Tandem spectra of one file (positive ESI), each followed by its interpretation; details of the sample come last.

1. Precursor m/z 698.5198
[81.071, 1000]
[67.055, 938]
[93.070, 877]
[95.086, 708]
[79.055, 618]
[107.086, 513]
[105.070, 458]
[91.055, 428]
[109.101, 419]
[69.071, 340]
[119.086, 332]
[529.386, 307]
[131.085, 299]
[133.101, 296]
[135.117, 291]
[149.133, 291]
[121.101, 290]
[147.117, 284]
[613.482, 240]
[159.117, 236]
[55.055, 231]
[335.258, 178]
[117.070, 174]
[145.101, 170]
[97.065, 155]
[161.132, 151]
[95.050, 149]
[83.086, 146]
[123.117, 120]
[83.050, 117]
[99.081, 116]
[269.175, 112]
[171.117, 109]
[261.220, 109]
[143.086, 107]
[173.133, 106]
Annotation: Formula candidates: C39H72NO9+, score 0.58. If right, neutral C39H71NO9, [M+H]+. Assuming C39H72NO9+: fragments: 335.258 C21H35O3+, 269.175 C15H25O4+, 261.220 C18H29O+, 173.133 C13H17+, 171.117 C13H15+, 161.132 C12H17+, 159.117 C12H15+, 149.133 C11H17+, 147.117 C11H15+, 145.101 C11H13+, 143.086 C11H11+, 135.117 C10H15+, 133.101 C10H13+, 131.085 C10H11+, 123.117 C9H15+, 121.101 C9H13+, 119.086 C9H11+, 117.070 C9H9+, 109.101 C8H13+, 107.086 C8H11+, 105.070 C8H9+, 99.081 C6H11O+, 97.065 C6H9O+, 95.086 C7H11+, 95.050 C6H7O+, 93.070 C7H9+, 91.055 C7H7+, 83.086 C6H11+, 83.050 C5H7O+, 81.071 C6H9+, 79.055 C6H7+, 69.071 C5H9+, 67.055 C5H7+, 55.055 C4H7+. Elutes at 387 s.

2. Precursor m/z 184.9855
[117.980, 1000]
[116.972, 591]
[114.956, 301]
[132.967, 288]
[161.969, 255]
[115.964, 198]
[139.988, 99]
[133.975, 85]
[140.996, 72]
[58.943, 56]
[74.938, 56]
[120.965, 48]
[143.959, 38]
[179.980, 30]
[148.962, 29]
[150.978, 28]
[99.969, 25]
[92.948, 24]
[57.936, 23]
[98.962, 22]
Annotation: Likely inorganic or metal-containing ion. Elutes at 387 s.

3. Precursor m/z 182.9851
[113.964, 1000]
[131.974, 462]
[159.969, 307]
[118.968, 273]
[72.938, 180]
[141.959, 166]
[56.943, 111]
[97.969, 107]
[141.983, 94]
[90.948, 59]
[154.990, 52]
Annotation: Likely inorganic or metal-containing ion. Elutes at 387 s.

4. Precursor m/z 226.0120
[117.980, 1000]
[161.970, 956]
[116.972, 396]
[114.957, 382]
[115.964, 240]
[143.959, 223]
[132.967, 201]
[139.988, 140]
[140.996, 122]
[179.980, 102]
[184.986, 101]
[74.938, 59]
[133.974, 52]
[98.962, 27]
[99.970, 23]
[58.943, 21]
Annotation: Likely inorganic or metal-containing ion. Elutes at 388 s.

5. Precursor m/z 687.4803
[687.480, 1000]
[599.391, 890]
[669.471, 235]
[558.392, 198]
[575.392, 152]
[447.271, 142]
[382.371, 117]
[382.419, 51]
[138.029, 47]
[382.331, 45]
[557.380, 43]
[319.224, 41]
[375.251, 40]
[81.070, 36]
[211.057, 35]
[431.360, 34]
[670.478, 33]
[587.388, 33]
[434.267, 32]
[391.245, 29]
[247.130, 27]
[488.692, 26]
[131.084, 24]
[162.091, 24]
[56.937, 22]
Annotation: Losses from the precursor: H2O to 669.471. Elutes at 388 s.

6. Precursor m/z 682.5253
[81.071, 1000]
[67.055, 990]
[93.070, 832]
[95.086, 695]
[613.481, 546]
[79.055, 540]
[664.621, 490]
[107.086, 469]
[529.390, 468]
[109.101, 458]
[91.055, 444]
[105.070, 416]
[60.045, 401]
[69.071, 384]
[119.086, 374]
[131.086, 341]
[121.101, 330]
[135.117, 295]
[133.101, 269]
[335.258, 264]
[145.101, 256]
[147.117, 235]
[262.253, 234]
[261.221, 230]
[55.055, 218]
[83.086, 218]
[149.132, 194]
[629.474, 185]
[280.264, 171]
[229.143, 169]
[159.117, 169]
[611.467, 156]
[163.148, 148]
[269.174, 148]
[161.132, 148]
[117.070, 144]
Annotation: Formula candidates: C39H72NO8+, score 0.60. Assuming C39H72NO8+: fragment formulas: 611.467 C39H63O5+, 335.258 C21H35O3+, 280.264 C18H34NO+, 269.174 C15H25O4+, 262.253 C18H32N+, 261.221 C18H29O+, 229.143 C12H21O4+, 163.148 C12H19+, 161.132 C12H17+, 159.117 C12H15+, 149.132 C11H17+, 147.117 C11H15+, 145.101 C11H13+, 135.117 C10H15+, 133.101 C10H13+, 131.086 C10H11+, 121.101 C9H13+, 119.086 C9H11+, 117.070 C9H9+, 109.101 C8H13+, 107.086 C8H11+, 105.070 C8H9+, 95.086 C7H11+, 93.070 C7H9+, 91.055 C7H7+, 83.086 C6H11+, 81.071 C6H9+, 79.055 C6H7+, 69.071 C5H9+, 67.055 C5H7+, 60.045 C2H6NO+, 55.055 C4H7+. Elutes at 388 s.

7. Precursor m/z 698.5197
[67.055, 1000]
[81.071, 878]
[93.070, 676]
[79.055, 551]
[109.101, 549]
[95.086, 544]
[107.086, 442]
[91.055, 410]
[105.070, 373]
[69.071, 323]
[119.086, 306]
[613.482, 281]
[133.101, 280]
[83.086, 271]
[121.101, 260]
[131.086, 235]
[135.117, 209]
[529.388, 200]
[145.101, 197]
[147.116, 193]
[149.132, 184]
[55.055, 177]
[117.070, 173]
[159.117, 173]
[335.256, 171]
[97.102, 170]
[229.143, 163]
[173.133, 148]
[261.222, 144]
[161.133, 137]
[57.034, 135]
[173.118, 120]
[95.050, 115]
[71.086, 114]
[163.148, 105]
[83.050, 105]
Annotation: Formula candidates: C39H72NO9+, score 0.61. If right, neutral C39H71NO9, [M+H]+. Assuming C39H72NO9+: main product ions: 261.222 C18H29O+, 229.143 C12H21O4+, 173.133 C13H17+, 173.118 C9H17O3+, 163.148 C12H19+, 161.133 C12H17+, 159.117 C12H15+, 149.132 C11H17+, 147.116 C11H15+, 145.101 C11H13+, 135.117 C10H15+, 133.101 C10H13+, 131.086 C10H11+, 121.101 C9H13+, 119.086 C9H11+, 117.070 C9H9+, 109.101 C8H13+, 107.086 C8H11+, 105.070 C8H9+, 97.102 C7H13+, 95.086 C7H11+, 95.050 C6H7O+, 93.070 C7H9+, 91.055 C7H7+, 83.086 C6H11+, 83.050 C5H7O+, 81.071 C6H9+, 79.055 C6H7+, 71.086 C5H11+, 69.071 C5H9+, 67.055 C5H7+, 57.034 C3H5O+, 55.055 C4H7+. Elutes at 389 s.

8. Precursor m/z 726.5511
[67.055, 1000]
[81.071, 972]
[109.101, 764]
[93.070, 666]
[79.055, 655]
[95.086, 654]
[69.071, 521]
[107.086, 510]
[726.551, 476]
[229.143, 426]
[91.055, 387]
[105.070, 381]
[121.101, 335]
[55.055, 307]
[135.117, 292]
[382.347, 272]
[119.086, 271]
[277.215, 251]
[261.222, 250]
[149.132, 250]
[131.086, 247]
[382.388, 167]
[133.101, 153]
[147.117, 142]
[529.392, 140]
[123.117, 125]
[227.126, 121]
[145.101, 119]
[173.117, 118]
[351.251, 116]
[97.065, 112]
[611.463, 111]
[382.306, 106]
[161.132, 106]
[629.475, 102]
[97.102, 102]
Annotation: Best ion formula, uncertain: C41H76NO9+. Elutes at 389 s.
Peak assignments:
m/z 726.551 precursor
m/z 629.475 C39H65O6+
m/z 382.347 C27H44N+
m/z 351.251 C21H35O4+
m/z 277.215 C18H29O2+
m/z 261.222 C18H29O+
m/z 229.143 C12H21O4+
m/z 173.117 C9H17O3+
m/z 161.132 C12H17+
m/z 149.132 C11H17+
m/z 147.117 C11H15+
m/z 145.101 C11H13+
m/z 135.117 C10H15+
m/z 133.101 C10H13+
m/z 131.086 C10H11+
m/z 123.117 C9H15+
m/z 121.101 C9H13+
m/z 119.086 C9H11+
m/z 109.101 C8H13+
m/z 107.086 C8H11+
m/z 105.070 C8H9+
m/z 97.102 C7H13+
m/z 97.065 C6H9O+
m/z 95.086 C7H11+
m/z 93.070 C7H9+
m/z 91.055 C7H7+
m/z 81.071 C6H9+
m/z 79.055 C6H7+
m/z 69.071 C5H9+
m/z 67.055 C5H7+
m/z 55.055 C4H7+

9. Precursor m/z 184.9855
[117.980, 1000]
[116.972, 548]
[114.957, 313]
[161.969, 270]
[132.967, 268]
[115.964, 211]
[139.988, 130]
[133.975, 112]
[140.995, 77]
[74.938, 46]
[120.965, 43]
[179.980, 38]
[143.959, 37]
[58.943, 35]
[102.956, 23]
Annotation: Likely inorganic or metal-containing ion. Elutes at 389 s.

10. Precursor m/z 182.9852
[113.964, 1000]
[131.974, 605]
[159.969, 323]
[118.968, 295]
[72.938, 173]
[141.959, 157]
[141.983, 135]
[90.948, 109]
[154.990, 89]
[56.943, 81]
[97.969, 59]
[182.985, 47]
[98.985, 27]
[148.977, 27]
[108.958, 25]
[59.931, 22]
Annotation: Likely inorganic or metal-containing ion. Elutes at 390 s.

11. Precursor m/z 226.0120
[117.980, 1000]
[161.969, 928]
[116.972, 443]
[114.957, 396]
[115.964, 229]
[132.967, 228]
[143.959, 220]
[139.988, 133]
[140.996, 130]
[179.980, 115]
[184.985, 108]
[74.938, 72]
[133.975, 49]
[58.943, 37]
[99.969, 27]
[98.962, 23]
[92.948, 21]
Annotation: Likely inorganic or metal-containing ion. Elutes at 390 s.

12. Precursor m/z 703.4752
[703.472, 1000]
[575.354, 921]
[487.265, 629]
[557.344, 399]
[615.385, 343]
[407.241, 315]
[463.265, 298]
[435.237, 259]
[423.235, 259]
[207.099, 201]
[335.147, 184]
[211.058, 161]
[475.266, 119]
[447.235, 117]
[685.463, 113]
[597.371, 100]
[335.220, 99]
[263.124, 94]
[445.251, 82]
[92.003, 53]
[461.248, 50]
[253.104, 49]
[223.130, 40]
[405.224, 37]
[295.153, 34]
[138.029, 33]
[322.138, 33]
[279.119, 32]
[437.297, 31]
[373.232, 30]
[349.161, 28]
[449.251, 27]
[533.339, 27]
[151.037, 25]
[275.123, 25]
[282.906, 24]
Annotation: Best ion formula, uncertain: C39H68NaO9+. This scan alone may not settle the call. Elutes at 391 s.
Peak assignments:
m/z 703.472 precursor
m/z 685.463 C39H66NaO8+
m/z 615.385 C34H56NaO8+
m/z 575.354 C31H52NaO8+
m/z 557.344 C31H50NaO7+
m/z 487.265 C26H40NaO7+
m/z 475.266 C25H40NaO7+
m/z 463.265 C24H40NaO7+
m/z 447.235 C23H36NaO7+
m/z 423.235 C21H36NaO7+
m/z 407.241 C21H36NaO6+
m/z 405.224 C21H34NaO6+
m/z 335.147 C16H24NaO6+
m/z 253.104 C11H18NaO5+
m/z 223.130 C11H20NaO3+
m/z 211.058 C8H12NaO5+
m/z 207.099 C10H16NaO3+

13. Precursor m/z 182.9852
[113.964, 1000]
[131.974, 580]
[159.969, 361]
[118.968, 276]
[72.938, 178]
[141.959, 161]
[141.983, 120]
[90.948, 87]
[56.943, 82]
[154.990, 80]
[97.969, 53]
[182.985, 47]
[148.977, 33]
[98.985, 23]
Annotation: Likely inorganic or metal-containing ion. Elutes at 392 s.

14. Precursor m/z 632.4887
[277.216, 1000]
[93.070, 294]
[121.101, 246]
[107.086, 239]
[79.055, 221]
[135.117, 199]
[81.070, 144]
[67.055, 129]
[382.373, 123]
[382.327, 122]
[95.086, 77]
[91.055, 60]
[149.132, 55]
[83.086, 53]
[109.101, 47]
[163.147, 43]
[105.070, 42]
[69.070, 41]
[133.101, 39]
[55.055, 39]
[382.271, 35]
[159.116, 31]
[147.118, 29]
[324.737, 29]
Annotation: Formula candidates: C38H66NO6+, score 0.61. Assuming C38H66NO6+: fragments: 277.216 C18H29O2+, 149.132 C11H17+, 135.117 C10H15+, 121.101 C9H13+, 109.101 C8H13+, 107.086 C8H11+, 105.070 C8H9+, 95.086 C7H11+, 93.070 C7H9+, 91.055 C7H7+, 83.086 C6H11+, 81.070 C6H9+, 79.055 C6H7+, 69.070 C5H9+, 67.055 C5H7+. Elutes at 392 s.

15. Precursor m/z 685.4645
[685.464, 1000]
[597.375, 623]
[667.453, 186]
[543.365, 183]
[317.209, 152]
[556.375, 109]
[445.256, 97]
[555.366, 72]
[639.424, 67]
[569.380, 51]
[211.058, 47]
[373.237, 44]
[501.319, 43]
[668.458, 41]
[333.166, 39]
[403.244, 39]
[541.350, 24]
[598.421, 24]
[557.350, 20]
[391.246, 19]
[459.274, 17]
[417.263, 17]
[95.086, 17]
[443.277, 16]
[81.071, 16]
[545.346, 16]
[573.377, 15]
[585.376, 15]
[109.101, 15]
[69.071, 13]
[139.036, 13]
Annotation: Losses from the precursor: H2O to 667.453, C2H6O to 639.424. Formula candidates: C39H66NaO8+, score 0.76. If right, neutral C39H66O8, [M+Na]+. Assuming C39H66NaO8+: fragments: 667.453 C39H64NaO7+, 639.424 C37H60NaO7+, 597.375 C34H54NaO7+, 569.380 C33H54NaO6+, 555.366 C32H52NaO6+, 543.365 C31H52NaO6+, 501.319 C28H46NaO6+, 445.256 C24H38NaO6+, 403.244 C22H36NaO5+, 317.209 C18H30NaO3+, 211.058 C8H12NaO5+. Elutes at 393 s.

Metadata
Organism: Persicaria chinensis
Mass spectrometer: Q Exactive
Method: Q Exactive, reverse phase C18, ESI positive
Material: leaves
Extract: ethyl acetate (100%)
Project: sdiv ecometabolomics toydataset
Tags: ecometabolomics
Repository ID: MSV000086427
